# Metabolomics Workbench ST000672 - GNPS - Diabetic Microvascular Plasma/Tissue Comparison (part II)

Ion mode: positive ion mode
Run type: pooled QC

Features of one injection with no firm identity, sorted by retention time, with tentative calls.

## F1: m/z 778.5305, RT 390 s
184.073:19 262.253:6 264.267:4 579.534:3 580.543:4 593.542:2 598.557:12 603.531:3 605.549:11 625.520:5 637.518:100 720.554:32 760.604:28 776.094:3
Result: Tentative composition C44H77NO8P+. This scan alone may not settle the call.

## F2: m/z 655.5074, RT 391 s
149.075:3 377.370:5 406.420:3 448.409:14 525.446:100 637.494:50[C37H69N2O4S+ (H2O lost)] 655.511:30[C37H71N2O5S+ precursor]
Result: Tentative composition C37H71N2O5S+. Estimated probability 0.53.

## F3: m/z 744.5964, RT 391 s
252.268:8[C17H34N+] 264.269:28[C18H34N+] 282.279:6[C18H36NO+] 300.291:4[C18H38NO2+] 534.523:16[C35H68NO2+] 546.523:62[C36H68NO2+] 548.539:11[C36H70NO2+] 564.533:76[C36H70NO3+] 582.545:8[C36H72NO4+] 601.517:4 602.521:6 603.524:37[C35H71O7+] 726.585:100[C42H80NO8+ (H2O lost)] 744.586:35
Result: Tentatively the lipid HexCer 36:1;O3 (C42H81NO9, [M+H]+). Estimated probability 0.54.

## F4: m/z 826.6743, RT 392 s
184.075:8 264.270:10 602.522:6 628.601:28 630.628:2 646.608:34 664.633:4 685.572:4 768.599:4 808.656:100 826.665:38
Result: Ion formula C48H92NO9+; adduct and structure open.

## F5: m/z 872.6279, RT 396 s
264.269:10[C18H34N+] 612.607:7[C42H78NO+] 630.619:3 785.587:2 792.671:100[C48H90NO7+ (SO3 lost)] 872.624:11[C48H90NO10S+ precursor]
Result: Tentative composition C48H90NO10S+. Estimated probability 0.62.

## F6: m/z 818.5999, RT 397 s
184.074:22[C5H15NO4P+] 633.572:3 677.550:4 731.606:1 760.583:60 818.604:100[C48H85NO7P+ precursor]
Result: Probably PC O-40:7, C48H84NO7P, as [M+H]+. Estimated probability 0.82.

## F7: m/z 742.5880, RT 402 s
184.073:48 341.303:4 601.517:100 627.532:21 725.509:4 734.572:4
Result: Tentative formulas, best first: C46H81NO4P+ (score 0.12, explains 86%). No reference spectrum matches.

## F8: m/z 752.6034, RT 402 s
262.253:44[C18H32N+] 361.274:23[C23H37O3+] 362.277:33 363.282:28 365.263:14 387.291:18[C25H39O3+] 388.292:33 389.295:25 390.275:16 391.279:23 392.282:15[C23H38NO4+] 572.537:100 590.546:21 611.531:89[C37H71O6+]
Result: Tentative composition C44H82NO8+. This ion alone may not settle the call. Estimated probability 0.70.

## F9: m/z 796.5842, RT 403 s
184.074:43[C5H15NO4P+] 185.078:6 186.082:3 262.253:5[C18H32N+] 264.269:11[C18H34N+] 586.538:2 586.558:4 598.555:29[C40H72NO2+] 600.570:6[C40H74NO2+] 607.567:4 616.567:37[C40H74NO3+] 634.574:4 655.545:6[C39H76O5P+] 778.619:100
Result: Ion formula C45H83NO8P+; adduct and structure open. Likely class: Glycerophospholipids. Estimated probability 0.92.

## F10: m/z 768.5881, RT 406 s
184.073:22[C5H15NO4P+] 627.533:100 760.582:47
Result: C44H83NO7P+; most likely C44H82NO7P as [M+H]+. No structure assigned. Estimated probability 0.75.

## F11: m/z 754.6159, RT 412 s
250.253:3 262.253:30[C18H32N+] 280.264:4 544.544:2 556.545:15[C38H70NO+] 558.559:3 574.555:49[C38H72NO2+] 592.565:7[C38H74NO3+] 613.544:2 736.607:100[C44H82NO7+ (H2O lost)] 754.617:37[C44H84NO8+ precursor]
Result: Tentatively the lipid HexCer 38:2;O2 (C44H83NO8, [M+H]+). Estimated probability 0.65.

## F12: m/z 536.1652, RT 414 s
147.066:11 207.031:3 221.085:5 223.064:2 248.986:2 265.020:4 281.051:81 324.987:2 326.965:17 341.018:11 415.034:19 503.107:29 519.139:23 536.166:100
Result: Likely siloxane background ion. Estimated probability 0.95.

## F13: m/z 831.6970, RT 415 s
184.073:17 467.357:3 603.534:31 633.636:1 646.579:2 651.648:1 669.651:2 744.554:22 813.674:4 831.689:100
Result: Tentative composition C47H96N2O7P+.

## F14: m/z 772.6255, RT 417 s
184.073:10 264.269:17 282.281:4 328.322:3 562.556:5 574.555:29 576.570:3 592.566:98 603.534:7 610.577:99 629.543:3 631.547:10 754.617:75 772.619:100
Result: Mass differences fit H2O to 754.617, C6H10O5 to 610.577, C6H12O6 to 592.566. Formula: undetermined. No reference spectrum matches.

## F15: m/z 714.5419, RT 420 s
265.253:2 278.283:4[C19H36N+] 291.268:2 325.274:38[C20H37O3+] 337.273:2 339.290:88[C21H39O3+] 376.261:48 390.277:22 448.280:2 462.297:7[C23H45NO6P+] 573.523:39[C38H69O3+] 696.529:5[C40H75NO6P+ (H2O lost)] 714.539:100[C40H77NO7P+ precursor]
Result: Tentative composition C40H77NO7P+.

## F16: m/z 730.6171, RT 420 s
184.074:3 266.285:3 284.295:11[C18H38NO+] 339.288:11[C21H39O3+] 340.292:13 341.297:8 390.274:5 391.280:7 392.284:5 532.541:4 550.554:71[C36H72NO2+] 568.565:100[C36H74NO3+] 589.543:15[C35H73O6+] 712.605:3
Result: Probably HexCer 36:0;O2, C42H83NO8, as [M+H]+. Estimated probability 0.79.

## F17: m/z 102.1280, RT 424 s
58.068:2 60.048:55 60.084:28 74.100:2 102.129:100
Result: Tentative composition C6H16N+.

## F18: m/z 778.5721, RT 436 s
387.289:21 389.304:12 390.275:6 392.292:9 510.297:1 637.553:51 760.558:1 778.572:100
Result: Ion formula C45H81NO7P+; adduct and structure open.

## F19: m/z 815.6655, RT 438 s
184.073:8[C5H15NO4P+] 262.252:8[C18H32N+] 339.289:19[C21H39O3+] 390.275:11[C20H41NO4P+] 587.537:7 588.576:4 600.571:21[C40H74NO2+] 618.580:25 728.555:54[C41H79NO7P+ (C5H13N lost)] 739.626:6 757.630:2 780.634:64[C46H87NO6P+ (H2O + NH3 lost)] 798.643:43[C46H89NO7P+ (NH3 lost)] 815.671:100[C46H92N2O7P+ precursor]
Result: C46H92N2O7P+; most likely C46H88NO7P as [M+NH4]+. No structure assigned. Estimated probability 0.71.

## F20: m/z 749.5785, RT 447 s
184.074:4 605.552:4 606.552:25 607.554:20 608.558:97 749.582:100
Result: Mass differences fit C2H8NO4P to 608.558. Tentative formulas, best first: C40H82N2O8P+ (score 0.19, explains 100%). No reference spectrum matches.

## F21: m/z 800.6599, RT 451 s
184.074:13 264.269:9[C18H34N+] 282.280:4 356.352:3 590.584:4 602.586:21[C40H76NO2+] 604.599:2 620.596:76[C40H78NO3+] 638.606:100[C40H80NO4+] 782.649:51[C46H88NO8+ (H2O lost)] 800.661:70[C46H90NO9+ precursor]
Result: Probably HexCer 40:1;O3, C46H89NO9, as [M+H]+. Estimated probability 0.87.

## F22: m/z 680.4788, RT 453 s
439.205:5[C26H32O4P+] 495.264:25[C30H40O4P+] 551.327:25[C34H48O4P+] 607.387:37[C38H56O4P+ (C4H11N lost)] 663.451:100[C42H64O4P+ (NH3 lost)] 680.476:11[C42H67NO4P+ precursor]
Result: [M+NH4]+ of C42H63O4P; probably Tris(2,4-di-tert-butylphenyl)phosphate, CC(C)(C)c1ccc(OP(=O)(Oc2ccc(C(C)(C)C)cc2C(C)(C)C)Oc2ccc(C(C)(C)C)cc2C(C)(C)C)c(C(C)(C)C)c1 or a near isomer. Likely class: Organic phosphoric acids and derivatives. Estimated probability 0.78.
Candidates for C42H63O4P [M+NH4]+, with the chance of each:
- Tris(2,4-di-tert-butylphenyl)phosphate, CC(C)(C)c1ccc(OP(=O)(Oc2ccc(C(C)(C)C)cc2C(C)(C)C)Oc2ccc(C(C)(C)C)cc2C(C)(C)C)c(C(C)(C)C)c1 (0.37)
- tris(3,5-ditert-butylphenyl) phosphate, CC(C)(C)c1cc(OP(=O)(Oc2cc(C(C)(C)C)cc(C(C)(C)C)c2)Oc2cc(C(C)(C)C)cc(C(C)(C)C)c2)cc(C(C)(C)C)c1 (0.04)
- none of these (0.59)

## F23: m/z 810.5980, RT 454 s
146.982:1 184.073:1[C5H15NO4P+] 264.269:3[C18H34N+] 265.272:1 605.550:3[C39H73O4+] 612.604:2[C42H78NO+] 627.530:10 629.603:1 630.615:18 648.626:19 751.523:14[C43H76O8P+ (C3H9N lost)] 792.665:17 808.012:1 810.596:100[C46H85NO8P+ precursor]
Result: Tentatively the lipid PC 38:4 (C46H84NO8P, [M+H]+). The call may need more than this one scan. Estimated probability 0.56.

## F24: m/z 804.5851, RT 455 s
184.074:37[C5H15NO4P+] 385.276:18[C25H37O3+] 392.292:46[C20H43NO4P+] 413.308:100 605.557:16 606.557:20 607.552:49 624.619:43 625.570:21 641.630:28 642.631:83 663.568:43 746.604:86 786.652:26
Result: Tentative composition C47H83NO7P+. Likely class: Glycerophospholipids. Estimated probability 0.80.

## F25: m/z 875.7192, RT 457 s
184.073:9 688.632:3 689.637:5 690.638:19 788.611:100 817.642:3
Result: Tentative composition C49H100N2O8P+.

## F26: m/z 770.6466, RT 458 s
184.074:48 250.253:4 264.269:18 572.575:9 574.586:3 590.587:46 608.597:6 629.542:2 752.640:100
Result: Mass differences fit H2O to 752.640, C6H12O6 to 590.587. Formula: undetermined. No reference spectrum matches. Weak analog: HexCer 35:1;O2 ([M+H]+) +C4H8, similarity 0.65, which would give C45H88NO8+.

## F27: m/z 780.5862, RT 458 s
294.315:2 307.300:2[C21H39O+] 389.305:60[C25H41O3+] 391.321:2 392.293:28 417.338:2 512.314:5[C27H47NO6P+] 639.570:21[C43H75O3+] 762.576:2[C45H81NO6P+ (H2O lost)] 780.589:100[C45H83NO7P+ precursor]
Result: Tentatively the lipid PE O-40:5 (C45H82NO7P, [M+H]+). Estimated probability 0.52.

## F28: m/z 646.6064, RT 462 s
252.269:9[C17H34N+] 262.255:1 264.269:47[C18H34N+] 282.281:6[C18H36NO+] 616.596:7 628.602:38[C42H78NO2+ (H2O lost)] 646.612:100[C42H80NO3+ precursor]
Result: Tentatively the lipid Cer 42:3;O2 (C42H79NO3, [M+H]+). Estimated probability 0.53.

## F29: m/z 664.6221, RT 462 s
252.270:5[C17H34N+] 264.269:26[C18H34N+] 282.282:4 552.342:4 608.394:5 616.606:12[C41H78NO2+ (CH4O2 lost)] 628.602:31[C42H78NO2+ (2 H2O lost)] 646.613:100[C42H80NO3+ (H2O lost)] 664.622:21[C42H82NO4+ precursor]
Result: Tentatively the lipid Cer 42:2;O3 (C42H81NO4, [M+H]+). Estimated probability 0.51.
